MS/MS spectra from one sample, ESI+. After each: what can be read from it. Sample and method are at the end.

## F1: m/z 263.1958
86.097 ; intensité 60 <C5H12N+ loss of C7H15NO4> | 114.090 ; intensité 9 | 131.059 ; intensité 11 | 132.101 ; intensité 100 <C6H14NO2+ loss of C6H13NO2> | 133.050 ; intensité 7 <C5H9O4+ loss of C7H18N2>
144.045 ; intensité 10 | 144.067 ; intensité 10 | 182.112 ; intensité 8 | 184.064 ; intensité 8 | 200.127 ; intensité 53 <C10H18NO3+ loss of C2H9NO>
201.132 ; intensité 11 | 228.125 ; intensité 23 | 244.104 ; intensité 7 | 247.101 ; intensité 8
Best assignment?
Tentative composition C12H27N2O4+. (p = 0.84). RT 0.4 min.

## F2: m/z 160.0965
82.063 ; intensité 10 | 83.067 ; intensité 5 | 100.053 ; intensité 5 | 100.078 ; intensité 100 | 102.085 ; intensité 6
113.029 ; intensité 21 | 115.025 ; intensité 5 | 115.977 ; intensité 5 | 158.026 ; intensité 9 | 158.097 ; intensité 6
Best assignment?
Ion formula C7H14NO3+; adduct and structure open. This scan alone may not settle the call. Some main peaks are unassigned, so the spectrum may be mixed. RT 0.6 min.

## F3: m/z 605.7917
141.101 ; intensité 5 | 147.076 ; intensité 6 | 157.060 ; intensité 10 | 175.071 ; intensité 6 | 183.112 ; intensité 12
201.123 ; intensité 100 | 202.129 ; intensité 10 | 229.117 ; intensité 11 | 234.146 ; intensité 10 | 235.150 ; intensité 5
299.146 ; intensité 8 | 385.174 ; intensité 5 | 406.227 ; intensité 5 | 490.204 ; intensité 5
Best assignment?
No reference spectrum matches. No confident formula. Fragments with one fitting formula: 157.060 C6H9N2O3+, 147.076 C5H11N2O3+. RT 2.7 min.

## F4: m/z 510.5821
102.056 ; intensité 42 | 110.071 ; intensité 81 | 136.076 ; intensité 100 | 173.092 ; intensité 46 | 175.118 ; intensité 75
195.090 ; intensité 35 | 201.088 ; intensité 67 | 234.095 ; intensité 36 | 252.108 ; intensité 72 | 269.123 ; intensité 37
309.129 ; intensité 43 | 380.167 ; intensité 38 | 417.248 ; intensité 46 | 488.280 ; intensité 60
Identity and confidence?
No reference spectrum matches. No confident formula. Fragments with one fitting formula: 173.092 C7H13N2O3+, 110.071 C5H8N3+. RT 2.9 min.

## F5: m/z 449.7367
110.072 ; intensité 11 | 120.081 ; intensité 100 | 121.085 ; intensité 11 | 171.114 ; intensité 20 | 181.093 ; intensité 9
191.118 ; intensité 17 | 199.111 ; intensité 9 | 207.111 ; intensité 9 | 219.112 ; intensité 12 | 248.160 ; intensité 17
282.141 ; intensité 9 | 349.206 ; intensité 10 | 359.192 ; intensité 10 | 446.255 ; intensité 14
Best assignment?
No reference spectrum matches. No confident formula. RT 3.0 min.

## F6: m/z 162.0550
89.040 ; intensité 20 | 90.044 ; intensité 10 | 90.986 ; intensité 5 | 91.055 ; intensité 40 <C7H7+ loss of C2HNO2> | 92.061 ; intensité 7
116.049 ; intensité 100 <C8H6N+ loss of CH2O2> | 117.057 ; intensité 64 <C8H7N+•> | 118.064 ; intensité 42 <C8H8N+ loss of CO2> | 118.144 ; intensité 5 | 121.036 ; intensité 5
133.049 ; intensité 6 | 134.062 ; intensité 8 | 144.045 ; intensité 40 | 145.047 ; intensité 8
Identity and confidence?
C9H8NO2+; most likely C9H7NO2 as [M+H]+. No structure assigned. This scan alone may not settle the call. (p = 0.93). RT 3.1 min.

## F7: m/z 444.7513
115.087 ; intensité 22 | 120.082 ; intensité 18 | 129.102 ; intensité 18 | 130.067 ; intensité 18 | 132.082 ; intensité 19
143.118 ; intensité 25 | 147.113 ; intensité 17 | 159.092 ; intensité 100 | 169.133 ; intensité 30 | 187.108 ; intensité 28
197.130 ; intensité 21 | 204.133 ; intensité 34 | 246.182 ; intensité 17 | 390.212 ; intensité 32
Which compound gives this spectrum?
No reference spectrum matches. No confident formula. Fragments with one fitting formula: 169.133 C9H17N2O+, 159.092 C10H11N2+, 147.113 C6H15N2O2+. RT 3.2 min.

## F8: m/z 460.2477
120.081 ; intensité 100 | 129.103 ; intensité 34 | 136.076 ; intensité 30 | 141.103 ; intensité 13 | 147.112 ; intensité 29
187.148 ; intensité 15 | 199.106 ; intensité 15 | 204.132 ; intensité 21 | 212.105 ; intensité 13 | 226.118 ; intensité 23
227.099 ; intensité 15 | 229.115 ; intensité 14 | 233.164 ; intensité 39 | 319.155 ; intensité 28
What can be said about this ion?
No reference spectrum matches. No confident formula. Fragments with one fitting formula: 147.112 C6H15N2O2+, 136.076 C8H10NO+, 120.081 C8H10N+. RT 3.3 min.

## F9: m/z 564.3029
110.071 ; intensité 17 <C5H8N3+> | 137.072 ; intensité 16 | 185.092 ; intensité 36 <C8H13N2O3+> | 207.077 ; intensité 42 <C10H11N2O3+> | 225.086 ; intensité 14 <C10H13N2O4+>
237.123 ; intensité 14 <C12H17N2O3+> | 243.169 ; intensité 43 <C12H23N2O3+> | 294.141 ; intensité 33 | 322.139 ; intensité 51 <C15H20N3O5+> | 324.156 ; intensité 44
325.153 ; intensité 15 <C19H21N2O3+> | 433.209 ; intensité 67 | 434.208 ; intensité 17 <C25H28N3O4+ loss of C2H14N2O4> | 564.301 ; intensité 100 <C27H42N5O8+ precursor>
What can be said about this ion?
C27H42N5O8+; most likely C27H41N5O8 as [M+H]+. No structure assigned. (p = 0.83). RT 3.5 min.
Structure candidates for C27H41N5O8 [M+H]+, most likely first: CCC(C)C1NC(=O)C2CCCCN2C(=O)C2CCCN2C(=O)CC(C(=O)O)NC(=O)C2CC(CCN2)OC1=O: 0.47 | other: 0.53

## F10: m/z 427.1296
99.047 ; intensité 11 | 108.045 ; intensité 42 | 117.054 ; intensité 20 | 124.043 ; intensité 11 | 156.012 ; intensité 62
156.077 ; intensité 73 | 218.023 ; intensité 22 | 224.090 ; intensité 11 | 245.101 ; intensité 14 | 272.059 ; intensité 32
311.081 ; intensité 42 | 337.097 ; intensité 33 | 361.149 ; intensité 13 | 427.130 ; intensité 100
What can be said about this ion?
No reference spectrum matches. No confident formula. Fragments with one fitting formula: 117.054 C5H9O3+. RT 3.6 min.

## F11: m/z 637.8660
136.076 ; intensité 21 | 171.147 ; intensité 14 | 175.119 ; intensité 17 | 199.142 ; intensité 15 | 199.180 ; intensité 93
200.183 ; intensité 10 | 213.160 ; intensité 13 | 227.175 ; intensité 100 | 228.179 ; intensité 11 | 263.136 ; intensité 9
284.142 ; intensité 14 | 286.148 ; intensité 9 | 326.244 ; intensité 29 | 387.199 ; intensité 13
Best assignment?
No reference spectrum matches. No confident formula. RT 3.9 min.

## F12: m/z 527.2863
120.080 ; intensité 100 <C8H10N+> | 136.076 ; intensité 95 <C8H10NO+> | 137.059 ; intensité 13 <C8H9O2+> | 137.082 ; intensité 23 | 175.111 ; intensité 26 <C12H15O+>
219.151 ; intensité 13 | 235.144 ; intensité 66 <C13H19N2O2+> | 247.144 ; intensité 23 <C14H19N2O2+> | 263.138 ; intensité 24 <C14H19N2O3+> | 265.155 ; intensité 51 <C14H21N2O3+>
283.145 ; intensité 26 <C17H19N2O2+> | 311.139 ; intensité 16 <C18H19N2O3+> | 497.288 ; intensité 12 | 511.323 ; intensité 16
Identity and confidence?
C28H39N4O6+; most likely C28H38N4O6 as [M+H]+. No structure assigned. This scan alone may not settle the call. (p = 0.72). RT 4.1 min.
Structure candidates for C28H38N4O6 [M+H]+, most likely first: Bilaid C, CC(C)C(NC(=O)C(N)Cc1ccc(O)cc1)C(=O)NC(C(=O)NC(Cc1ccccc1)C(=O)O)C(C)C: 0.11 | CC(C)C(N)C(=O)NC(Cc1ccc(O)cc1)C(=O)NC(Cc1ccccc1)C(=O)NC(C(=O)O)C(C)C (in silico): 0.04 | other: 0.85

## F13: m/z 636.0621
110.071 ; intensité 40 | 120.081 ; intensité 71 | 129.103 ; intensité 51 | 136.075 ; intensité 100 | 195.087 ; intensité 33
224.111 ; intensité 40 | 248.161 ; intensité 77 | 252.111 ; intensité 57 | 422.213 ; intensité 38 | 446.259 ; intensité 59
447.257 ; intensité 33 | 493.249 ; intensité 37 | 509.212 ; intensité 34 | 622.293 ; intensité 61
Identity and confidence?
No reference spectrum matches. No confident formula. Fragments with one fitting formula: 136.075 C8H10NO+, 129.103 C6H13N2O+, 110.071 C5H8N3+. RT 4.2 min.

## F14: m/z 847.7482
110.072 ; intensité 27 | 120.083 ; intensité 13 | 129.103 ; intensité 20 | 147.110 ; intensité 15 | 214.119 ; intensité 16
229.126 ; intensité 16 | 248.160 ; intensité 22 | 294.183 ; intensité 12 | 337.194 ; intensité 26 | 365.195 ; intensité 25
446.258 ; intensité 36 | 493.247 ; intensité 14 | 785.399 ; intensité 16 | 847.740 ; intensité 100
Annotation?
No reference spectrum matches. No confident formula. Fragments with one fitting formula: 129.103 C6H13N2O+. RT 4.2 min.

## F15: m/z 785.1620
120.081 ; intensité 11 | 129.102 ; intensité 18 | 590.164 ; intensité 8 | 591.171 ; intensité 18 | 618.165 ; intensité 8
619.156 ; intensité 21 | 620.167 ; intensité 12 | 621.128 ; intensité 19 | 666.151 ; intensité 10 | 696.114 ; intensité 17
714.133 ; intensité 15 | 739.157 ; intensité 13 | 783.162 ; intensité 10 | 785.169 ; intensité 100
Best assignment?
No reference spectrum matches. No confident formula. Neutral losses: CH2O2 to 739.157. Fragments with one fitting formula: 129.102 C6H13N2O+. RT 4.4 min.

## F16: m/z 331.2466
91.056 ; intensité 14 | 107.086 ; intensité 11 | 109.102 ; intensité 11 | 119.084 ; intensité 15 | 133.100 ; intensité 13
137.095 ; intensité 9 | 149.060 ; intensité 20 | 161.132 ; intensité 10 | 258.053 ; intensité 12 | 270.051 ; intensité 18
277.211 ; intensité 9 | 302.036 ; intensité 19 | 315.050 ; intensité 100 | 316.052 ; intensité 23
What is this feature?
Tentative composition C18H35O5+. Some main peaks are unassigned, so the spectrum may be mixed. RT 4.5 min.

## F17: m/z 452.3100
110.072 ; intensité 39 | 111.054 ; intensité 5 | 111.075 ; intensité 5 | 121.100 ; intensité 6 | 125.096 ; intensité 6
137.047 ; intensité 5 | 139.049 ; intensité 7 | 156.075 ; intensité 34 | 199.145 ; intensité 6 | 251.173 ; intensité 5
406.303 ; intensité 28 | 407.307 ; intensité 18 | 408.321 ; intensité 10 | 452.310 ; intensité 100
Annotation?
Tentative composition C24H42N3O5+. This scan alone may not settle the call. RT 4.6 min.

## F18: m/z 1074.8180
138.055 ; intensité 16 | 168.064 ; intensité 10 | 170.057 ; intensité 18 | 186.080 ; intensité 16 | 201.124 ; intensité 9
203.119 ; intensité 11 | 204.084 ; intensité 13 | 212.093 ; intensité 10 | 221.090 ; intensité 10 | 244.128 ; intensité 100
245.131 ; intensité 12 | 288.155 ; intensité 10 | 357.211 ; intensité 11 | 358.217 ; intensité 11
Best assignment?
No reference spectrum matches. No confident formula. Fragments with one fitting formula: 138.055 C7H8NO2+. RT 5.1 min.

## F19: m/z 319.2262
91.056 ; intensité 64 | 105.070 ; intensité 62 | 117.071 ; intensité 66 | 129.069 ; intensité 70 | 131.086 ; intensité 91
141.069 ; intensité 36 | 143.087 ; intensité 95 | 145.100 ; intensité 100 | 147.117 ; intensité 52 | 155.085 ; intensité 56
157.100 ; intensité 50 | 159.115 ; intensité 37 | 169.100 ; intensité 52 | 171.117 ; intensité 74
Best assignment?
Ion formula C20H31O3+; adduct and structure open. RT 5.4 min.

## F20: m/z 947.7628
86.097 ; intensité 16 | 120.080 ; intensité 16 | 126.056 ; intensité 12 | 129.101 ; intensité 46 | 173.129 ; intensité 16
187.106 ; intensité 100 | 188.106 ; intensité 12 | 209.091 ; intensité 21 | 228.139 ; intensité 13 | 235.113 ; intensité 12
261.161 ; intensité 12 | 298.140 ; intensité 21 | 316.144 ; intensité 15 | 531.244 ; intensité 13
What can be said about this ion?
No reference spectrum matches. No confident formula. Fragments with one fitting formula: 173.129 C8H17N2O2+. RT 5.9 min.

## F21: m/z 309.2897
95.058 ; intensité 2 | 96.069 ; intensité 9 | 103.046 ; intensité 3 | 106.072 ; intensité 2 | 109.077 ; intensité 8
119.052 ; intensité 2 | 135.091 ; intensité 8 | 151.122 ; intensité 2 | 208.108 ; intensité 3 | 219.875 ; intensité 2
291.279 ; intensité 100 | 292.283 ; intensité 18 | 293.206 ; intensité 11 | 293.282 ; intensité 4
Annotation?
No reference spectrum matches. Tentative formulas, best first: C19H37N2O+ (score 0.59, explains 28%). The first would be C19H36N2O as [M+H]+. Assuming C19H37N2O+: fragment formulas: 291.279 C19H35N2+, 135.091 C8H11N2+, 109.077 C6H9N2+. Neutral losses: H2O to 291.279. RT 6.2 min.

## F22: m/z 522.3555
95.089 ; intensité 2 | 104.109 ; intensité 16 | 107.087 ; intensité 3 | 124.998 ; intensité 11 | 129.104 ; intensité 3
184.073 ; intensité 100 <C5H15NO4P+> | 185.081 ; intensité 7 <C9H13O4+> | 258.106 ; intensité 3 | 339.291 ; intensité 4 | 340.292 ; intensité 3
485.344 ; intensité 3 | 487.249 ; intensité 2 | 504.335 ; intensité 7 | 522.354 ; intensité 16 <C26H53NO7P+ precursor>
What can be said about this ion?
Ion formula C26H53NO7P+; adduct and structure open. This scan alone may not settle the call. (p = 0.98). RT 6.7 min.

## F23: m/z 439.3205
111.079 ; intensité 64 <C7H11O+> | 123.079 ; intensité 100 <C8H11O+> | 147.115 ; intensité 30 | 159.075 ; intensité 34 | 165.127 ; intensité 19 <C11H17O+>
175.146 ; intensité 20 | 177.165 ; intensité 23 | 191.143 ; intensité 60 <C13H19O+> | 257.190 ; intensité 20 <C18H25O+ loss of C11H18O2> | 299.237 ; intensité 39 <C21H31O+ loss of C8H12O2>
311.234 ; intensité 20 | 403.295 ; intensité 23 | 421.310 ; intensité 66 <C29H41O2+ loss of H2O> | 439.326 ; intensité 41
What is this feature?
Ion formula C29H43O3+; adduct and structure open. This scan alone may not settle the call. (p = 0.98). RT 7.0 min.

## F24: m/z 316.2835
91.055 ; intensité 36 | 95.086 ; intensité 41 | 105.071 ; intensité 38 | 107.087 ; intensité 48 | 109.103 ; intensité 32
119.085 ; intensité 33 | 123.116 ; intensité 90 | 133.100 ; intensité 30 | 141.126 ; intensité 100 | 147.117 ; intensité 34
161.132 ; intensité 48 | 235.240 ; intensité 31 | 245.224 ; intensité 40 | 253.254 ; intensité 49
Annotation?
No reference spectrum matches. No confident formula. Fragments with one fitting formula: 95.086 C7H11+, 91.055 C7H7+. RT 7.3 min.

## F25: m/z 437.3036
111.080 ; intensité 47 <C7H11O+> | 123.080 ; intensité 100 <C8H11O+> | 133.103 ; intensité 26 | 145.101 ; intensité 39 <C11H13+> | 147.116 ; intensité 46 <C11H15+>
159.117 ; intensité 25 <C12H15+> | 161.095 ; intensité 26 <C11H13O+> | 161.132 ; intensité 33 <C12H17+> | 173.133 ; intensité 43 <C13H17+> | 185.132 ; intensité 40 <C14H17+>
187.146 ; intensité 33 | 191.144 ; intensité 38 | 391.296 ; intensité 63 | 437.304 ; intensité 46 <C29H41O3+ precursor>
What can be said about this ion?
Tentative composition C29H41O3+. (p = 0.82). RT 7.4 min.

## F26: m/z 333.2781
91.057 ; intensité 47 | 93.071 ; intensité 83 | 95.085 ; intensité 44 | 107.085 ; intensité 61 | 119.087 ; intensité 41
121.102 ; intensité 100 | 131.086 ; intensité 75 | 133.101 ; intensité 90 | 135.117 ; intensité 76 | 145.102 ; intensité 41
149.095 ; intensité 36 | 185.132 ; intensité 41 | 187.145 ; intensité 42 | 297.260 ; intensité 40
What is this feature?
Ion formula C22H37O2+; adduct and structure open. RT 8.5 min.

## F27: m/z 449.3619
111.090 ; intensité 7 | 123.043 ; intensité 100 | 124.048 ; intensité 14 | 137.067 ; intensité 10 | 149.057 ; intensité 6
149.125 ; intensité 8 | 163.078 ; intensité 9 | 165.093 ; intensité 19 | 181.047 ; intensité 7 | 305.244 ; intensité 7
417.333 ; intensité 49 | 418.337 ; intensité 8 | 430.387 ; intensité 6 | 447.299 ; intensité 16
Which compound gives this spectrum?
Tentative composition C28H49O4+. RT 8.9 min.

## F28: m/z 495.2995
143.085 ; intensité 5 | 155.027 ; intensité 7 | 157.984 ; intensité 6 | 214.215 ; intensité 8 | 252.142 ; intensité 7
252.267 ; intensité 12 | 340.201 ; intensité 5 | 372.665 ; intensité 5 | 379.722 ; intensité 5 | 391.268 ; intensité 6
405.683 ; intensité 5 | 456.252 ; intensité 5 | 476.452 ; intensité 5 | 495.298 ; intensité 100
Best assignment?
Ion formula C29H45NaO3P+; adduct and structure open. Another ion of the same compound would help confirm this. RT 9.1 min.

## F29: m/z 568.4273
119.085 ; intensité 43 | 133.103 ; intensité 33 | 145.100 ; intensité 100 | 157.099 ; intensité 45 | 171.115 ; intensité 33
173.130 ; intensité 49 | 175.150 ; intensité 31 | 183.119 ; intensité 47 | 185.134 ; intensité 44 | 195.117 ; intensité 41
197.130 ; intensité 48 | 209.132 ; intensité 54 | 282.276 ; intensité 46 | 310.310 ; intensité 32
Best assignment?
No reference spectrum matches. No confident formula. Fragments with one fitting formula: 145.100 C11H13+, 119.085 C9H11+. RT 9.1 min.

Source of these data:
Species: Mus musculus
Acquired on: impact
Study design: Mouse caecum tissue extracts were profiled by untargeted LC-MS/MS to study metabolites linked to intestinal FXR agonism and colon cancer. Runs include healthy caecum samples, colorectal cancer samples, solvent blanks, wash runs and standard mixes.
Material: caecum tissue
Health: healthy
Extract: methanol-water (1:1)
Method: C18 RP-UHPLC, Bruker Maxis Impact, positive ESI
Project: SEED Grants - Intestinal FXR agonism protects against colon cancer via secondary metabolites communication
